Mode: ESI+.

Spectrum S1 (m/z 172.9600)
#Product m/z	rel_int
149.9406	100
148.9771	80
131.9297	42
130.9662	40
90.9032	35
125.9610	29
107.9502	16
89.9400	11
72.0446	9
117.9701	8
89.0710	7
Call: Likely inorganic or metal-containing ion. Confidence 0.80. Elutes at 8.7 min.

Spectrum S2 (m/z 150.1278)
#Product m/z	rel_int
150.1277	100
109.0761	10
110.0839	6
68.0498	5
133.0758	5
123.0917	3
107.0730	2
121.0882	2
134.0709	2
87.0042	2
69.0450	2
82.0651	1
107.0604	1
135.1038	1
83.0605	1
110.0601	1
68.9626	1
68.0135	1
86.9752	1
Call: Composition C10H16N+; not identified further. Elutes at 8.7 min.

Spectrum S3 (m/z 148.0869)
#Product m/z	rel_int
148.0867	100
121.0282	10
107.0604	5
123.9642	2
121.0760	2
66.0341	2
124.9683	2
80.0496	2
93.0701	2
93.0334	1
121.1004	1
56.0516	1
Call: Composition C8H10N3+; not identified further. Elutes at 8.6 min.

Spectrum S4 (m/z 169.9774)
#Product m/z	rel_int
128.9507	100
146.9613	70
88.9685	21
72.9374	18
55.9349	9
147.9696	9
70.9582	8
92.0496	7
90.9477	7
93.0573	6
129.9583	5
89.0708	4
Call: Likely inorganic or metal-containing ion. Confidence 0.80. Elutes at 8.9 min.

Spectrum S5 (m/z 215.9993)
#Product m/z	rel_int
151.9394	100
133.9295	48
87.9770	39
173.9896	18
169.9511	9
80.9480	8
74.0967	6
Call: Likely inorganic or metal-containing ion. Confidence 0.80. Elutes at 8.6 min.

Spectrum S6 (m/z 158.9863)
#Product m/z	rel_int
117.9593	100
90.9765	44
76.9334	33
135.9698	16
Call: Likely inorganic or metal-containing ion. Confidence 0.80. Elutes at 8.6 min.

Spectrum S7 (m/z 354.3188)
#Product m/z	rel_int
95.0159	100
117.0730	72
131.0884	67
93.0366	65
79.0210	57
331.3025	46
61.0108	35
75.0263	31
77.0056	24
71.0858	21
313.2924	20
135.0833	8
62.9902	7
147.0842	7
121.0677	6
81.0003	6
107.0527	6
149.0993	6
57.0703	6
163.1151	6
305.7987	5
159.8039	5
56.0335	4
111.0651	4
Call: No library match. Formula: undetermined. Elutes at 8.6 min.

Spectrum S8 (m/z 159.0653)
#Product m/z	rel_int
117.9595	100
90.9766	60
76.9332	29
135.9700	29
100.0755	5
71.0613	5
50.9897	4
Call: Likely inorganic or metal-containing ion. Confidence 0.80. Elutes at 8.7 min.

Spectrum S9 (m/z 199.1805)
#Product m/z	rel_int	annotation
74.0967	100	C4H12N+ (C7H11NO lost)
117.9595	75
100.0760	37	C5H10NO+ (C6H13N lost)
199.1808	30	precursor
135.9701	18
115.9641	9
90.9769	8
134.9726	8
158.1540	7	C9H20NO+ (C2H3N lost)
76.9331	6
116.9614	5
83.0857	5	C6H11+ (C5H12N2O lost)
144.0389	5
Call: Ion C11H23N2O+, likely [M+H]+ of C11H22N2O; structure open. Likely class: Organic carbonic acids and derivatives. Confidence 0.77. Elutes at 8.5 min.
Ranked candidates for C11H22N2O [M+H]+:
3-cyclohexyl-1,1-diethylurea, CCN(CC)C(=O)NC1CCCCC1, p=0.49
none of these, p=0.51

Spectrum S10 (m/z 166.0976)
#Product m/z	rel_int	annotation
124.0870	100	C6H10N3+ (C2H2O lost)
166.0973	61	precursor
142.9669	55
125.0821	39
83.0606	26	C4H7N2+ (C4H5NO lost)
148.0871	25	C8H10N3+ (H2O lost)
125.0709	18	C6H9N2O+ (C2H3N lost)
115.9641	13
149.0709	13	C8H9N2O+ (NH3 lost)
125.9641	9
116.9719	9
84.9458	8
149.0826	8
102.9479	7
125.9722	7
84.9376	6
84.0446	6	C4H6NO+ (C4H6N2 lost)
Call: Ion C8H12N3O+, likely [M+H]+ of C8H11N3O; structure open. Confidence 0.81. Elutes at 8.7 min.

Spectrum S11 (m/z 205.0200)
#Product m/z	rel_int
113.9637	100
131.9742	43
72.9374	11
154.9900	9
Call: Likely inorganic or metal-containing ion. Confidence 0.80. Elutes at 8.8 min.

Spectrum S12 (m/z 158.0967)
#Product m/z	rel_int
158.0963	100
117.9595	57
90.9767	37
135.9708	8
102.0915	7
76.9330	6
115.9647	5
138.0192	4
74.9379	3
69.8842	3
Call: Likely inorganic or metal-containing ion. A better scan would help confirm this. Confidence 0.78. Elutes at 8.7 min.

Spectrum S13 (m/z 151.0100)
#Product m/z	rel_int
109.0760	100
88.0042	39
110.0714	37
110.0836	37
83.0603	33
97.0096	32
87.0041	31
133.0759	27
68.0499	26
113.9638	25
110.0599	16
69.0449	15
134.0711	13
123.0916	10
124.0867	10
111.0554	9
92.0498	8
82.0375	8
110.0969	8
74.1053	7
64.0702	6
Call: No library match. Formula: undetermined. Elutes at 8.6 min.

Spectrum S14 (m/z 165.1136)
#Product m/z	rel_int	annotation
165.1136	100	precursor
124.0869	83	C6H10N3+ (C2H3N lost)
142.9668	78
83.0605	66	C4H7N2+ (C4H6N2 lost)
148.0868	65	C8H10N3+ (NH3 lost)
125.0819	18	C5H9N4+ (C3H4 lost)
115.9642	16
123.0918	14	C7H11N2+ (CH2N2 lost)
125.0708	12
107.0602	11	C6H7N2+ (C2H6N2 lost)
149.0821	5	C7H9N4+ (CH4 lost)
149.0710	4
133.9741	4
122.0711	3	C6H8N3+ (C2H5N lost)
Call: Best ion formula, uncertain: C8H13N4+. Confidence 0.80. Elutes at 8.6 min.

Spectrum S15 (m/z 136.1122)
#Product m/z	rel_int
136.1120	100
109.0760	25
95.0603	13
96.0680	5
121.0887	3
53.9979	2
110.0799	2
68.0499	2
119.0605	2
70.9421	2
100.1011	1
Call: Composition C9H14N+; not identified further. Elutes at 8.6 min.

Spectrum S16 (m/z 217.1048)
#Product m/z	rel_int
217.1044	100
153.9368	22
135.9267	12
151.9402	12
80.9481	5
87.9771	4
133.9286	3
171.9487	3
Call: Likely inorganic or metal-containing ion. Confidence 0.80. Elutes at 8.7 min.

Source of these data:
Source: Rattus
MS platform: Q Exactive
Preparation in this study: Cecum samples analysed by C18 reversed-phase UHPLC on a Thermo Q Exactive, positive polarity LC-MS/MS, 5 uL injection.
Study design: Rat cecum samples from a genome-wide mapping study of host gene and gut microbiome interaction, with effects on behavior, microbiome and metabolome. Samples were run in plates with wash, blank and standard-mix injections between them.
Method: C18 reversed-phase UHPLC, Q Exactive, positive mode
Run type: standard
Material: standard mix
Dataset: SEED - Rat Cecum
